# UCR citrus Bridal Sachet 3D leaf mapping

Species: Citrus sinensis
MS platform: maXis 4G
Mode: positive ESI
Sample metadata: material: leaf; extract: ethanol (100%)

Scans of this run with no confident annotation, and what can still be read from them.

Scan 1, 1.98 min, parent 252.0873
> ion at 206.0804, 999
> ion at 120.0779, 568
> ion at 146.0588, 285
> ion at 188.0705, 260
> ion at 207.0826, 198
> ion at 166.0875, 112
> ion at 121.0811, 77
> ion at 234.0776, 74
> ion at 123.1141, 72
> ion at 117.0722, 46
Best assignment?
[M+H]+ of C12H13NO5; best candidate, uncertain: n-carboxyacetyl-d-phenylalanine, O=C(O)CC(=O)NC(Cc1ccccc1)C(=O)O. Class: Carboxylic acids and derivatives. A better scan would help confirm this.
Structure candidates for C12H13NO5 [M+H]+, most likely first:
51% n-carboxyacetyl-d-phenylalanine, O=C(O)CC(=O)NC(Cc1ccccc1)C(=O)O
49% something else
Assigned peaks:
206.0804 C11H12NO3+
188.0705 C11H10NO2+
146.0588 C9H8NO+

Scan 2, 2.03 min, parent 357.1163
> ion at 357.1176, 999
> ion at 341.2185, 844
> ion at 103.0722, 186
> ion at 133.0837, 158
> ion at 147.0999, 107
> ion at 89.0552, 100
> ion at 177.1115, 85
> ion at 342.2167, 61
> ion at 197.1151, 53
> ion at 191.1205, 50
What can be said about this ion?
Ion formula probably C14H22NaO9+. Another ion of the same compound would help confirm this.

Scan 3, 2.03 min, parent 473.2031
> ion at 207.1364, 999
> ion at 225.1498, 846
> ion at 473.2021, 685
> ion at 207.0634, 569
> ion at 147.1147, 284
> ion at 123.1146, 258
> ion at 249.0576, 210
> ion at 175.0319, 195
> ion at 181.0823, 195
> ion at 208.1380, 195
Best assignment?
Ion formula probably C22H33O11+. A better scan would help confirm this.

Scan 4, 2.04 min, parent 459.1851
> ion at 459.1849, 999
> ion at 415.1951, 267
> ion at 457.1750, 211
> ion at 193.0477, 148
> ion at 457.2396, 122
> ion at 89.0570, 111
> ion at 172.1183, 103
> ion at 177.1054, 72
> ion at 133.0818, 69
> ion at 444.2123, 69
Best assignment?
Losses from the precursor: CO2 to 415.1951.

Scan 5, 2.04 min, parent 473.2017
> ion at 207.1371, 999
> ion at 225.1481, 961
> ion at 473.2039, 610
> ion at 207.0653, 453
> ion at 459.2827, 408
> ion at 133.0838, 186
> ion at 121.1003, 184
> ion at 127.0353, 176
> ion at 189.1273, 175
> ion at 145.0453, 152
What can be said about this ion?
Ion formula probably C22H33O11+.
Assigned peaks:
473.2039 C22H33O11+ (precursor)
225.1481 C13H21O3+
207.1371 C13H19O2+
207.0653 C11H11O4+
189.1273 C13H17O+
133.0838 C6H13O3+
121.1003 C9H13+

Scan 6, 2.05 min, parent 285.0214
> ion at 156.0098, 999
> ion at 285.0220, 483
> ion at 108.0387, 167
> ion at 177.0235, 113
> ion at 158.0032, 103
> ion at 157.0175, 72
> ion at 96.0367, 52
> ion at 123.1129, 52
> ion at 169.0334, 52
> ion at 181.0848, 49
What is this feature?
[M+H]+ of C10H9ClN4O2S; best candidate, uncertain: Sulfaclozine, Nc1ccc(S(=O)(=O)Nc2cncc(Cl)n2)cc1. Class: Benzene and substituted derivatives.
Structure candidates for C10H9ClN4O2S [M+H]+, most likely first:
58% Sulfaclozine, Nc1ccc(S(=O)(=O)Nc2cncc(Cl)n2)cc1
28% Sulfachloropyridazine, Nc1ccc(S(=O)(=O)Nc2ccc(Cl)nn2)cc1
14% something else
Assigned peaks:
285.0220 C10H10ClN4O2S+ (precursor)
157.0175 C4H5N4OS+
156.0098 C6H6NO2S+

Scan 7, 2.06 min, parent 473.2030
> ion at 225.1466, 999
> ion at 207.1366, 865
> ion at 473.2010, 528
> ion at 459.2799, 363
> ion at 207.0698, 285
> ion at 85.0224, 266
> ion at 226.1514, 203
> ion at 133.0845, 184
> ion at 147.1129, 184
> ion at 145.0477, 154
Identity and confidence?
Ion formula probably C22H33O11+. A better scan would help confirm this.
Assigned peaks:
473.2010 C22H33O11+ (precursor)
225.1466 C13H21O3+
207.1366 C13H19O2+
145.0477 C6H9O4+
133.0845 C6H13O3+

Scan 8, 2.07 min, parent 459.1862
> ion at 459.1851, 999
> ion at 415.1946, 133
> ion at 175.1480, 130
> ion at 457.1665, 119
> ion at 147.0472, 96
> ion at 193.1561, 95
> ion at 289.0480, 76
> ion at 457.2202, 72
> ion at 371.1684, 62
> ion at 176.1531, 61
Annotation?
Losses from the precursor: CO2 to 415.1946.

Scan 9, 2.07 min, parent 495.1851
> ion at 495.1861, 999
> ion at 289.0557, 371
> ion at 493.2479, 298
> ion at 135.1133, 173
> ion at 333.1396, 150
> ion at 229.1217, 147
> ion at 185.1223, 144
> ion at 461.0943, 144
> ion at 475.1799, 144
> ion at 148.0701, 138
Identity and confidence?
Ion formula probably C24H31O11+. A better scan would help confirm this.

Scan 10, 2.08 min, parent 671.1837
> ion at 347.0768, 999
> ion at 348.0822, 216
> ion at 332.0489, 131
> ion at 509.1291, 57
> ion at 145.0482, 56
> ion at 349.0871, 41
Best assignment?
Likely formula C29H34O18 ([M+H]+, ion C29H35O18+). Class: Flavonoids.
Structure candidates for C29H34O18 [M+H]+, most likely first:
8% COc1cc(-c2oc3cc(O)c(OC)c(O)c3c(=O)c2OC2OC(COC3OC(CO)C(O)C(O)C3O)C(O)C(O)C2O)ccc1O
3% Limocitrin 3-O-sophoroside, COc1cc(-c2oc3c(OC)c(O)cc(O)c3c(=O)c2OC2OC(CO)C(O)C(O)C2OC2OC(CO)C(O)C(O)C2O)ccc1O
3% COc1cc(-c2oc3c(OC)c(O)cc(O)c3c(=O)c2OC2OC(COC3OC(CO)C(O)C(O)C3O)C(O)C(O)C2O)ccc1O (in silico)
86% something else
Assigned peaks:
509.1291 C23H25O13+
347.0768 C17H15O8+
145.0482 C6H9O4+

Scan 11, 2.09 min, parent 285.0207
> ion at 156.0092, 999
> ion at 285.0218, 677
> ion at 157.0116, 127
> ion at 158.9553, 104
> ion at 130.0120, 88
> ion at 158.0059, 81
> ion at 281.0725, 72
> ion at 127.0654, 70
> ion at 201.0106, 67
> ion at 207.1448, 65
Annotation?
[M+H]+ of C10H9ClN4O2S; best candidate, uncertain: Sulfaclozine, Nc1ccc(S(=O)(=O)Nc2cncc(Cl)n2)cc1. Class: Benzene and substituted derivatives.
Structure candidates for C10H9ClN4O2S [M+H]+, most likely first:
58% Sulfaclozine, Nc1ccc(S(=O)(=O)Nc2cncc(Cl)n2)cc1
35% Sulfachloropyridazine, Nc1ccc(S(=O)(=O)Nc2ccc(Cl)nn2)cc1
7% something else

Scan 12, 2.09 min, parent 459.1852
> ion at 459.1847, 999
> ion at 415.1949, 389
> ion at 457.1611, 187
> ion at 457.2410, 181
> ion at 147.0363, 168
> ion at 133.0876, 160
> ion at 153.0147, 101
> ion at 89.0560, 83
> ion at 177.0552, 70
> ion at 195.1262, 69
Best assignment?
Losses from the precursor: CO2 to 415.1949.

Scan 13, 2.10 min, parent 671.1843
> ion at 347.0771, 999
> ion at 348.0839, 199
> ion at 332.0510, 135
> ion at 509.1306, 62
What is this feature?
Likely formula C29H34O18 ([M+H]+, ion C29H35O18+). Class: Flavonoids.
Structure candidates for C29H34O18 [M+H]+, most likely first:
8% COc1cc(-c2oc3cc(O)c(OC)c(O)c3c(=O)c2OC2OC(COC3OC(CO)C(O)C(O)C3O)C(O)C(O)C2O)ccc1O
3% Limocitrin 3-O-sophoroside, COc1cc(-c2oc3c(OC)c(O)cc(O)c3c(=O)c2OC2OC(CO)C(O)C(O)C2OC2OC(CO)C(O)C(O)C2O)ccc1O
3% COc1cc(-c2oc3c(OC)c(O)cc(O)c3c(=O)c2OC2OC(COC3OC(CO)C(O)C(O)C3O)C(O)C(O)C2O)ccc1O (in silico)
86% something else
Assigned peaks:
347.0771 C17H15O8+

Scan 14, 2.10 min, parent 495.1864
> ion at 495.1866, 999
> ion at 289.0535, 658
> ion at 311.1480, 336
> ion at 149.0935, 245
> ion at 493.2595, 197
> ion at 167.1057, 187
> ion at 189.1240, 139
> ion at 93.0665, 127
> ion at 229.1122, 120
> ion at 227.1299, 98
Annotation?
Ion formula probably C24H31O11+. A better scan would help confirm this.

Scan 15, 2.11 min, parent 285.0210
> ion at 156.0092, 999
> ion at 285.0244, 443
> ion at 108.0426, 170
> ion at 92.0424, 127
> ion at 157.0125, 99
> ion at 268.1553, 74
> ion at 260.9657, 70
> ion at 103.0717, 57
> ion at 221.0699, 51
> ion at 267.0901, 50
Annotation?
[M+H]+ of C10H9ClN4O2S; best candidate, uncertain: Sulfachloropyridazine, Nc1ccc(S(=O)(=O)Nc2ccc(Cl)nn2)cc1.
Structure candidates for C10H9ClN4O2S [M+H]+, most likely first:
61% Sulfachloropyridazine, Nc1ccc(S(=O)(=O)Nc2ccc(Cl)nn2)cc1
39% something else

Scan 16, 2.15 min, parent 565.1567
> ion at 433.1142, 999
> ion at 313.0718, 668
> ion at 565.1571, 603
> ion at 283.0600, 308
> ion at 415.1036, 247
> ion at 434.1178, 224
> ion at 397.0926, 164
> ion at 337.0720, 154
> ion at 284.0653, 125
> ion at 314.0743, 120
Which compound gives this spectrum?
[M+H]+ of C26H28O14; a weak lead is O=c1cc(-c2ccc(O)cc2)oc2c(C3OC(CO)C(O)C(O)C3OC3OC(CO)C(O)C3O)c(O)cc(O)c12 or something close to it. Class: Flavonoids.
Structure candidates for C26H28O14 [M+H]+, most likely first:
10% Isovitexin 2''-O-arabinoside, O=c1cc(-c2ccc(O)cc2)oc2cc(O)c(C3OC(CO)C(O)C(O)C3OC3OCC(O)C(O)C3O)c(O)c12
6% O=c1cc(-c2ccc(O)cc2)oc2c(C3OC(CO)C(O)C(O)C3OC3OCC(O)C(O)C3O)c(O)cc(O)c12
4% O=c1cc(-c2ccc(O)cc2)oc2c(C3OC(CO)C(O)C(O)C3OC3OC(CO)C(O)C3O)c(O)cc(O)c12
80% something else
Assigned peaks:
565.1571 C26H29O14+ (precursor)
433.1142 C21H21O10+
313.0718 C17H13O6+
283.0600 C16H11O5+

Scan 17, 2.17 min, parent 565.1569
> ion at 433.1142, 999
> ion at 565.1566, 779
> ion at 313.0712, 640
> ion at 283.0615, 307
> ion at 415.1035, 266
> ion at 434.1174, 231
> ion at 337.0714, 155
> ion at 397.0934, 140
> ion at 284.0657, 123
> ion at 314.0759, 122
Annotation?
[M+H]+ of C26H28O14; a weak lead is O=c1cc(-c2ccc(O)cc2)oc2c(C3OC(CO)C(O)C(O)C3OC3OC(CO)C(O)C3O)c(O)cc(O)c12 or something close to it. Class: Flavonoids.
Structure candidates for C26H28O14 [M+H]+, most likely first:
10% Isovitexin 2''-O-arabinoside, O=c1cc(-c2ccc(O)cc2)oc2cc(O)c(C3OC(CO)C(O)C(O)C3OC3OCC(O)C(O)C3O)c(O)c12
6% O=c1cc(-c2ccc(O)cc2)oc2c(C3OC(CO)C(O)C(O)C3OC3OCC(O)C(O)C3O)c(O)cc(O)c12
4% O=c1cc(-c2ccc(O)cc2)oc2c(C3OC(CO)C(O)C(O)C3OC3OC(CO)C(O)C3O)c(O)cc(O)c12
80% something else
Assigned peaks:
565.1566 C26H29O14+ (precursor)
433.1142 C21H21O10+
337.0714 C19H13O6+
313.0712 C17H13O6+
283.0615 C16H11O5+

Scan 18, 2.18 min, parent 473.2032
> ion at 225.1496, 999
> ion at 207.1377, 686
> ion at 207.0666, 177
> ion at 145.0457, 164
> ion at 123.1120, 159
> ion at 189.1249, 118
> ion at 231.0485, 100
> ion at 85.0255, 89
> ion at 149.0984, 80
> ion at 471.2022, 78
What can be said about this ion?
Ion formula probably C22H33O11+. A better scan would help confirm this.
Assigned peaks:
231.0485 C9H11O7+
225.1496 C13H21O3+
207.1377 C13H19O2+
189.1249 C13H17O+

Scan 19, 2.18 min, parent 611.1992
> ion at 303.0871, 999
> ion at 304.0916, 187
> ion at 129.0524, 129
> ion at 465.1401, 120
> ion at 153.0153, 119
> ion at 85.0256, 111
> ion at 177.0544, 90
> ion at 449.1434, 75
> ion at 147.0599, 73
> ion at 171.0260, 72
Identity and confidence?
[M+H]+ of C28H34O15; a weak lead is Hesperidin, COc1ccc(C2CC(=O)c3c(O)cc(OC4OC(COC5OC(C)C(O)C(O)C5O)C(O)C(O)C4O)cc3O2)cc1O or something close to it. Class: Flavonoids.
Structure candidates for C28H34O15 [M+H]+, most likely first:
65% Hesperidin, COc1ccc(C2CC(=O)c3c(O)cc(OC4OC(COC5OC(C)C(O)C(O)C5O)C(O)C(O)C4O)cc3O2)cc1O
4% Clematin, COc1cc(C2CC(=O)c3c(O)cc(OC4OC(COC5OC(C)C(O)C(O)C5O)C(O)C(O)C4O)cc3O2)ccc1O
4% Neohesperidin, COc1ccc(C2CC(=O)c3c(O)cc(OC4OC(CO)C(O)C(O)C4OC4OC(C)C(O)C(O)C4O)cc3O2)cc1O
3% COc1ccc(C=CC(=O)c2c(O)cc(OC3OC(CO)C(O)C(O)C3OC3OC(C)C(O)C(O)C3O)cc2O)cc1O
24% something else
Assigned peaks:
465.1401 C22H25O11+
449.1434 C22H25O10+
303.0871 C16H15O6+
177.0544 C10H9O3+

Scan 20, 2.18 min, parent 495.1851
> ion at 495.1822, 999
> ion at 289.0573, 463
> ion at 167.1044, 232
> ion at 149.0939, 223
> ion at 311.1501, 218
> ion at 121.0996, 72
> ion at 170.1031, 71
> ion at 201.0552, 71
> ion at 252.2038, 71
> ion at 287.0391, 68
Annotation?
Ion formula probably C24H31O11+. A better scan would help confirm this.

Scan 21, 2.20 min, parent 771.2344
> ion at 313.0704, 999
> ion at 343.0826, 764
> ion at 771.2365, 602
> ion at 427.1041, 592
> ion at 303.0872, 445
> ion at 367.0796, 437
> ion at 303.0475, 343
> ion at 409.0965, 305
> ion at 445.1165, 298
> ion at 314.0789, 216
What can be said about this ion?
[M+H]+ of C34H42O20; a weak lead is 7-O-[alpha-rhamnosyl-(1->2)-glucosyl]isoscoparin, COc1cc(-c2cc(=O)c3c(O)c(C4OC(CO)C(O)C(O)C4O)c(OC4OC(CO)C(O)C(O)C4OC4OC(C)C(O)C(O)C4O)cc3o2)ccc1O or something close to it. Class: Flavonoids.
Assigned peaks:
771.2365 C34H43O20+ (precursor)
445.1165 C15H25O15+
367.0796 C20H15O7+
313.0704 C17H13O6+
303.0872 C16H15O6+
303.0475 C15H11O7+

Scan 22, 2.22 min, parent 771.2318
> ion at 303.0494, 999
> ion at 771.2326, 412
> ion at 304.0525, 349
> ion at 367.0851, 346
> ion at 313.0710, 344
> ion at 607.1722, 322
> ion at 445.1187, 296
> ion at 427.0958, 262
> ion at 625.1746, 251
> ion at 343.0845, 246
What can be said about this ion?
Ion formula probably C34H43O20+.
Assigned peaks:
771.2326 C34H43O20+ (precursor)
625.1746 C28H33O16+
607.1722 C21H35O20+
445.1187 C15H25O15+
367.0851 C13H19O12+
343.0845 C11H19O12+
313.0710 C17H13O6+
303.0494 C15H11O7+

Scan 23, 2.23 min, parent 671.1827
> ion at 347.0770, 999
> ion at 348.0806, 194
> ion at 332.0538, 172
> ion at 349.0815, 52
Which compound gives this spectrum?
Likely formula C29H34O18 ([M+H]+, ion C29H35O18+). Class: Flavonoids.
Structure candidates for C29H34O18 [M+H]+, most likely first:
8% COc1cc(-c2oc3cc(O)c(OC)c(O)c3c(=O)c2OC2OC(COC3OC(CO)C(O)C(O)C3O)C(O)C(O)C2O)ccc1O
3% Limocitrin 3-O-sophoroside, COc1cc(-c2oc3c(OC)c(O)cc(O)c3c(=O)c2OC2OC(CO)C(O)C(O)C2OC2OC(CO)C(O)C(O)C2O)ccc1O
3% COc1cc(-c2oc3c(OC)c(O)cc(O)c3c(=O)c2OC2OC(COC3OC(CO)C(O)C(O)C3O)C(O)C(O)C2O)ccc1O (in silico)
86% something else
Assigned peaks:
347.0770 C17H15O8+

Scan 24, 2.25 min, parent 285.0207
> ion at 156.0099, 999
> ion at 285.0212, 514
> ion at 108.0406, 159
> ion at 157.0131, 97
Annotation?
Likely Sulfachloropyridazine, Nc1ccc(S(=O)(=O)Nc2ccc(Cl)nn2)cc1 (C10H9ClN4O2S, [M+H]+). Class: Benzene and substituted derivatives.
Structure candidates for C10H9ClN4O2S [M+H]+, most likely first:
89% Sulfachloropyridazine, Nc1ccc(S(=O)(=O)Nc2ccc(Cl)nn2)cc1
4% Sulfaclozine, Nc1ccc(S(=O)(=O)Nc2cncc(Cl)n2)cc1
7% something else
Assigned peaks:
285.0212 C10H10ClN4O2S+ (precursor)
156.0099 C6H6NO2S+ from *S(=O)(=O)c1ccc(N)cc1

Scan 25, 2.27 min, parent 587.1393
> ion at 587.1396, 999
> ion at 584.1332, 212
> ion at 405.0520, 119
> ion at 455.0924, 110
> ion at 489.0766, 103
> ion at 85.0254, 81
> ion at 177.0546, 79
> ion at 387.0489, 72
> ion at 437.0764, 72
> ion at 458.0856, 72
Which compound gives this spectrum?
Ion formula C26H28NaO14+; adduct and structure open. A better scan would help confirm this.

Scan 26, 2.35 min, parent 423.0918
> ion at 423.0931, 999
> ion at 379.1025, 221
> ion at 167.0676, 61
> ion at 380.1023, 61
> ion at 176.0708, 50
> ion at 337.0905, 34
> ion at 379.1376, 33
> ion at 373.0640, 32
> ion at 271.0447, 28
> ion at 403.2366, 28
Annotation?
Losses from the precursor: CO2 to 379.1025, C3H2O3 to 337.0905.

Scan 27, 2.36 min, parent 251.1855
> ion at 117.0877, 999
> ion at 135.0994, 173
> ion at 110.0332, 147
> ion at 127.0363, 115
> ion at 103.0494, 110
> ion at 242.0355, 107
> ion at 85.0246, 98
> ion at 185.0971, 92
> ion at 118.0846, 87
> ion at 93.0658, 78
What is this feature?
Ion formula probably C12H27O5+. A better scan would help confirm this. Some main peaks are unassigned, so the spectrum may be mixed.

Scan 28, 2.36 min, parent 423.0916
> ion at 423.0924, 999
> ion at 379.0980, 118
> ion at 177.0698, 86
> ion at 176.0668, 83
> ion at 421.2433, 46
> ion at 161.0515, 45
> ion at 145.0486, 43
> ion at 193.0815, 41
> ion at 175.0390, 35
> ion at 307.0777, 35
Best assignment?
Ion formula probably C17H20NaO11+. A better scan would help confirm this.
Assigned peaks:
423.0924 C17H20NaO11+ (precursor)
379.0980 C16H20NaO9+
193.0815 C9H14NaO3+
177.0698 C14H9+
175.0390 C10H7O3+
145.0486 C6H9O4+

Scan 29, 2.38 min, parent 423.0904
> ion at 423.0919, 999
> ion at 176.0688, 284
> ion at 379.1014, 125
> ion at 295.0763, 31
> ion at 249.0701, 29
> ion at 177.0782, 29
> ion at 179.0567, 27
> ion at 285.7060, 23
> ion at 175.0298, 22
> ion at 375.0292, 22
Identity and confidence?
Ion formula probably C17H20NaO11+. A better scan would help confirm this.
Assigned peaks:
423.0919 C17H20NaO11+ (precursor)
379.1014 C16H20NaO9+
295.0763 C12H16NaO7+
249.0701 C11H14NaO5+

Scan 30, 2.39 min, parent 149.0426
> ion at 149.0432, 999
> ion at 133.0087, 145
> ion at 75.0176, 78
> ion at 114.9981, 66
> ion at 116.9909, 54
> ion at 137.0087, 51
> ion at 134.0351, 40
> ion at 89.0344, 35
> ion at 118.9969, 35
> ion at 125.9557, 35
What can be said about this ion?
Ion formula probably C4H6N4NaO+. A better scan would help confirm this.

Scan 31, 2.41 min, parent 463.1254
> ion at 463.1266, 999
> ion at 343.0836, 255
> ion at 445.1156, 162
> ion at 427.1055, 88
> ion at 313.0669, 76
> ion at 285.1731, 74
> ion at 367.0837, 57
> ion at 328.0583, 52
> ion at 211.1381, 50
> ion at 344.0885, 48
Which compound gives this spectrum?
Ion formula C22H23O11+; adduct and structure open. A better scan would help confirm this.

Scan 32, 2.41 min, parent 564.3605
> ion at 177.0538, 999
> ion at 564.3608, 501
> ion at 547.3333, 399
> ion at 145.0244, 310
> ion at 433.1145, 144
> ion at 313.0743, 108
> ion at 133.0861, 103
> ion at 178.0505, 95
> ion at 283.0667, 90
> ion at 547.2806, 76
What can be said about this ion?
Likely dodecaethylene glycol, OCCOCCOCCOCCOCCOCCOCCOCCOCCOCCOCCOCCO (C24H50O13, [M+NH4]+). A better scan would help confirm this.
Structure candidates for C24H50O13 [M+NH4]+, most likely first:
78% dodecaethylene glycol, OCCOCCOCCOCCOCCOCCOCCOCCOCCOCCOCCOCCO
22% something else
Assigned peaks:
564.3608 C24H54NO13+ (precursor)
547.3333 C24H51O13+
283.0667 C9H15O10+
178.0505 C9H8NO3+
177.0538 C10H9O3+
133.0861 C6H13O3+ from *CCOCCOCCO

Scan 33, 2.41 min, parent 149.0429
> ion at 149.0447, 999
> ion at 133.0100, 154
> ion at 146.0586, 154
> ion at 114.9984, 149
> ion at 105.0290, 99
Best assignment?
Ion formula probably C5H9O5+. A better scan would help confirm this.

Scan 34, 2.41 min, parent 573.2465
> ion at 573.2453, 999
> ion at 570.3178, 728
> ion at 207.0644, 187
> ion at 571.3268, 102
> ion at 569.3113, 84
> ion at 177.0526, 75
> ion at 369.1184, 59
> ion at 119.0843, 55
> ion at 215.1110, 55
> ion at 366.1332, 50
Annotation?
Ion formula probably C29H37N2O10+. A better scan would help confirm this.
